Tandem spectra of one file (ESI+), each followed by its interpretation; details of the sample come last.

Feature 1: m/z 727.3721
strong (>30%): 72.0810 [C4H10N+] 186.1235 [C8H16N3O2+] 214.1184 [C9H16N3O3+]
medium (5-30%): 70.0654 [C4H8N+] 84.0443 [C4H6NO+] 84.0809 [C5H10N+] 101.0709 [C4H9N2O+] 116.0705 [C5H10NO2+] 127.0862 [C6H11N2O+] 141.1020 [C7H13N2O+] 169.0970 [C8H13N2O2+] 172.0714 [C6H10N3O3+] 186.0880 [C7H12N3O3+] 187.1266 215.1221 226.1185 [C10H16N3O3+] 227.1023 [C10H15N2O4+] 271.1389 283.1026 300.1290 313.1857 399.1990
Result: Ion formula probably C30H51N10O11+. Elutes at 1.6 min.

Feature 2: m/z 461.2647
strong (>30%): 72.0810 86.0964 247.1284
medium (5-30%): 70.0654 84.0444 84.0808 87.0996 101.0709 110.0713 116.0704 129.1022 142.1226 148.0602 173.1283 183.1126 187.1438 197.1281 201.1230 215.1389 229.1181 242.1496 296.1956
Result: Small ions: 116.0704 C5H10NO2+, 101.0709 C4H9N2O+, 86.0964 C5H12N+, 84.0808 C5H10N+, 84.0444 C4H6NO+, 72.0810 C4H10N+, 70.0654 C4H8N+. Ranked ion formulas (unconfirmed): C25H37N2O6+ (score 0.16, explains 94%). Elutes at 1.6 min.

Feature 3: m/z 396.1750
strong (>30%): 86.0964 [C5H12N+] 136.0755 [C8H10NO+] 251.1022 [C12H15N2O4+]
medium (5-30%): 70.0654 [C4H8N+] 72.0810 [C4H10N+] 84.0444 [C4H6NO+] 84.0808 [C5H10N+] 85.0396 [C3H5N2O+] 110.0712 [C5H8N3+] 116.0705 [C5H10NO2+] 118.0862 [C5H12NO2+] 120.0806 129.1021 146.0600 [C9H8NO+] 164.1068 [C10H14NO+] 200.1275 [C10H18NO3+] 206.0811 [C11H12NO3+] 233.0917 [C12H13N2O3+] 249.1592 [C14H21N2O2+] 252.1056 279.0972 [C13H15N2O5+] 341.1529
Result: Tentatively Asp-Tyr-Val, CC(C)C(NC(=O)C(Cc1ccc(O)cc1)NC(=O)C(N)CC(=O)O)C(=O)O or a related isomer (C18H25N3O7, [M+H]+). Elutes at 1.6 min.
Possible structures for C18H25N3O7 [M+H]+ (probability): Asp-Tyr-Val, CC(C)C(NC(=O)C(Cc1ccc(O)cc1)NC(=O)C(N)CC(=O)O)C(=O)O (39%); something else (61%)

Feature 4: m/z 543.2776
strong (>30%): 70.0654 [C4H8N+] 84.0444 [C4H6NO+] 86.0964 [C5H12N+] 101.0709 [C4H9N2O+] 116.0705 [C5H10NO2+] 127.0864 [C6H11N2O+]
medium (5-30%): 72.0810 [C4H10N+] 84.0808 [C5H10N+] 110.0712 [C5H8N3+] 120.0807 129.1022 132.1017 [C6H14NO2+] 155.0813 [C7H11N2O2+] 157.1336 [C8H17N2O+] 169.0973 [C8H13N2O2+] 172.1078 [C7H14N3O2+] 195.0762 [C9H11N2O3+] 217.1181 226.1183 [C10H16N3O3+] 283.1398 300.1904 412.1824 [C17H26N5O7+]
Result: C23H39N6O9+; most likely C23H38N6O9 as [M+H]+. No structure assigned. A better scan would help confirm this. Elutes at 1.6 min.

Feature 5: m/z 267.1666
strong (>30%): 84.0808 [C5H10N+] 86.0965 [C5H12N+] 120.0807 154.0838 [C6H13NNaO2+] 267.1679 [C12H24N2NaO3+ (precursor)]
medium (5-30%): 69.0702 [C5H9+] 70.0654 [C4H8N+] 72.0810 [C4H10N+] 74.0602 [C3H8NO+] 84.0444 [C4H6NO+] 96.0441 [C5H6NO+] 100.0756 [C5H10NO+] 110.0711 116.0705 [C5H10NO2+] 121.0841 129.1020 130.0862 [C6H12NO2+] 221.1286 250.1437
weak (<5%): 60.0447 [C2H6NO+] 144.0806 [C10H10N+] 175.1194 [C9H16N2Na+ loss of C3H8O3]
Result: Tentatively Leucylleucine, CC(C)CC(N)C(=O)NC(CC(C)C)C(=O)O or a related isomer (C12H24N2O3, [M+Na]+). Class: Carboxylic acids and derivatives. Elutes at 1.6 min.
Possible structures for C12H24N2O3 [M+Na]+ (probability): Isoleucylisoleucine, CCC(C)C(N)C(=O)NC(C(=O)O)C(C)CC (6%); H-Ile-Leu-OH, CCC(C)C(N)C(=O)NC(CC(C)C)C(=O)O (4%); Leucylleucine, CC(C)CC(N)C(=O)NC(CC(C)C)C(=O)O (4%); something else (86%)

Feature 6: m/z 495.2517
strong (>30%): 70.0654 [C4H8N+] 72.0810 [C4H10N+] 84.0444 [C4H6NO+] 84.0808 [C5H10N+] 86.0964 [C5H12N+] 110.0711 [C5H8N3+] 116.0704 [C5H10NO2+] 120.0806 136.0755 [C8H10NO+] 309.1797 [C16H25N2O4+]
medium (5-30%): 60.0449 [C2H6NO+] 74.0602 [C3H8NO+] 96.0442 [C5H6NO+] 102.0548 [C4H8NO2+] 129.1020 130.0859 [C6H12NO2+] 147.0766 [C5H11N2O3+] 150.0913 [C9H12NO+] 156.0768 [C6H10N3O2+] 166.0859 [C9H12NO2+] 251.1403 [C13H19N2O3+] 495.2512 [C22H35N6O7+ (precursor)]
Result: Ion formula probably C22H35N6O7+. A better scan would help confirm this. Elutes at 1.6 min.

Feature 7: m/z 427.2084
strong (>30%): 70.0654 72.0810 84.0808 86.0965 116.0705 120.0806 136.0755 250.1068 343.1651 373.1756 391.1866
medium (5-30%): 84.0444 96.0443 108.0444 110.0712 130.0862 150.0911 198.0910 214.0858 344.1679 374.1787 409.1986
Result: Precursor loses H2O to 409.1986, 2 H2O to 391.1866, 3 H2O to 373.1756. Small ions: 116.0705 C5H10NO2+, 86.0965 C5H12N+, 84.0808 C5H10N+, 84.0444 C4H6NO+, 72.0810 C4H10N+, 70.0654 C4H8N+. Ranked ion formulas (unconfirmed): C20H31N2O8+ (score 0.33, explains 96%). Elutes at 1.6 min.

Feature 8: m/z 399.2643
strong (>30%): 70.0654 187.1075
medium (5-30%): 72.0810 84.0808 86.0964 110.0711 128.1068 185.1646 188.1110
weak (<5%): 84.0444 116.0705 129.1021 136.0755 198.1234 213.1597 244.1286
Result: Small ions: 86.0964 C5H12N+, 84.0808 C5H10N+, 72.0810 C4H10N+, 70.0654 C4H8N+. Ranked ion formulas (unconfirmed): C24H35N2O3+ (score 0.27, explains 81%). Elutes at 1.6 min.

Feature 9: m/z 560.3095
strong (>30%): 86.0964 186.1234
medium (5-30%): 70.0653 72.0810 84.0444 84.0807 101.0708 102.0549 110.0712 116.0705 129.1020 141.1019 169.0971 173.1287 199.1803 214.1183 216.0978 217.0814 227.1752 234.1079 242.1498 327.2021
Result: Small ions: 116.0705 C5H10NO2+, 102.0549 C4H8NO2+, 101.0708 C4H9N2O+, 86.0964 C5H12N+, 84.0807 C5H10N+, 84.0444 C4H6NO+, 72.0810 C4H10N+, 70.0653 C4H8N+. Elutes at 1.6 min.

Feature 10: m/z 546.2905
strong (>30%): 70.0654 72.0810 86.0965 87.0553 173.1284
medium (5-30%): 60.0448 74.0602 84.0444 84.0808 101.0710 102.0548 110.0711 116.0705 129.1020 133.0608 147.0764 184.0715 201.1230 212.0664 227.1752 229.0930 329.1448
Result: Small ions: 116.0705 C5H10NO2+, 102.0548 C4H8NO2+, 101.0710 C4H9N2O+, 87.0553 C3H7N2O+, 86.0965 C5H12N+, 84.0808 C5H10N+, 84.0444 C4H6NO+, 74.0602 C3H8NO+, 72.0810 C4H10N+, 70.0654 C4H8N+, 60.0448 C2H6NO+. Elutes at 1.6 min.

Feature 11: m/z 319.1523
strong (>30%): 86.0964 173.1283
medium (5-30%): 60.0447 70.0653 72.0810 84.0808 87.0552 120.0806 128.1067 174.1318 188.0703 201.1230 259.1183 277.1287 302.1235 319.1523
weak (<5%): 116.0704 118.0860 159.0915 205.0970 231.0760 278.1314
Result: Ion formula probably C14H19N6O3+. A better scan would help confirm this. Elutes at 1.6 min.

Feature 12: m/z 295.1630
strong (>30%): 136.0755 [C8H10NO+] 295.1643 [C15H23N2O4+ (precursor)]
medium (5-30%): 84.0808 [C5H10N+] 86.0964 [C5H12N+] 101.0596 [C5H9O2+] 119.0490 [C8H7O+] 137.0790 195.1125 [C10H15N2O2+]
weak (<5%): 55.0547 70.0654 72.0810 91.0541 120.0807 121.0646 130.0861 132.1017
Result: [M+H]+ of C15H22N2O4; probably H-Tyr-Leu-OH, CC(C)CC(NC(=O)C(N)Cc1ccc(O)cc1)C(=O)O or a near isomer. Class: Carboxylic acids and derivatives. Elutes at 1.6 min.
Possible structures for C15H22N2O4 [M+H]+ (probability): H-Tyr-Ile-OH, CCC(C)C(NC(=O)C(N)Cc1ccc(O)cc1)C(=O)O (15%); H-Tyr-Leu-OH, CC(C)CC(NC(=O)C(N)Cc1ccc(O)cc1)C(=O)O (9%); something else (76%)

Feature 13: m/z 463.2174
strong (>30%): 70.0654 [C4H8N+] 72.0810 [C4H10N+] 86.0965 [C5H12N+] 116.0705 [C5H10NO2+] 136.0755 [C8H10NO+] 157.0971 [C7H13N2O2+] 185.0919 [C8H13N2O3+]
medium (5-30%): 60.0447 [C2H6NO+] 74.0602 [C3H8NO+] 84.0445 [C4H6NO+] 84.0808 [C5H10N+] 102.0548 [C4H8NO2+] 104.0527 110.0712 [C5H8N3+] 120.0805 129.1020 130.0860 [C6H12NO2+] 137.0788 148.0604 [C5H10NO4+] 173.1285 [C8H17N2O2+] 279.1328 [C14H19N2O4+] 348.1549 [C17H22N3O5+]
Result: Ion formula probably C22H31N4O7+. Elutes at 1.6 min.
Possible structures for C22H30N4O7 [M+H]+ (probability): NC(CO)C(=O)N1CCCC1C(=O)NC(Cc1ccc(O)cc1)C(=O)N1CCCC1C(=O)O (32%); NC(Cc1ccc(O)cc1)C(=O)N1CCCC1C(=O)NC(CO)C(=O)N1CCCC1C(=O)O (in silico) (3%); something else (65%)

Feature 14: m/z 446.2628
strong (>30%): 70.0654 [C4H8N+] 72.0810 [C4H10N+] 86.0965 [C5H12N+] 217.1180 [C9H17N2O4+]
medium (5-30%): 74.0602 [C3H8NO+] 84.0444 [C4H6NO+] 84.0808 [C5H10N+] 102.0550 [C4H8NO2+] 110.0712 [C5H8N3+] 116.0705 [C5H10NO2+] 129.1020 130.0861 [C6H12NO2+] 173.1283 [C8H17N2O2+] 183.1126 [C9H15N2O2+] 186.1114 [C9H16NO3+] 187.1070 [C8H15N2O3+] 200.1393 [C9H18N3O2+] 201.1233 [C9H17N2O3+] 215.1394 [C10H19N2O3+] 228.1341 [C10H18N3O3+] 229.1183 [C10H17N2O4+] 229.1549 [C11H21N2O3+]
Result: Ion formula probably C19H36N5O7+. A better scan would help confirm this. Elutes at 1.6 min.

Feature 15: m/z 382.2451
strong (>30%): 110.0712 [C5H8N3+] 223.1552 [C11H19N4O+] 251.1500 [C12H19N4O2+]
medium (5-30%): 70.0654 [C4H8N+] 72.0810 [C4H10N+] 74.0602 [C3H8NO+] 84.0808 [C5H10N+] 86.0964 [C5H12N+] 120.0805 138.0660 [C6H8N3O+] 178.1337 [C10H16N3+] 224.1584 252.1532 382.2474 [C18H32N5O4+ (precursor)]
weak (<5%): 84.0444 111.0745 116.0704 130.0861 [C6H12NO2+] 206.1290 245.1855 282.1418 346.2233
Result: Tentatively CCC(C)C(NC(=O)C(Cc1cnc[nH]1)NC(=O)C(N)CC(C)C)C(=O)O or a related isomer (C18H31N5O4, [M+H]+). Class: Polypeptides. Elutes at 1.5 min.

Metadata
Species: Mus musculus
Mass spectrometer: Q Exactive
This injection: method: C18 UHPLC, Q Exactive, positive mode; strain: C57BL/6N; material: feces
Data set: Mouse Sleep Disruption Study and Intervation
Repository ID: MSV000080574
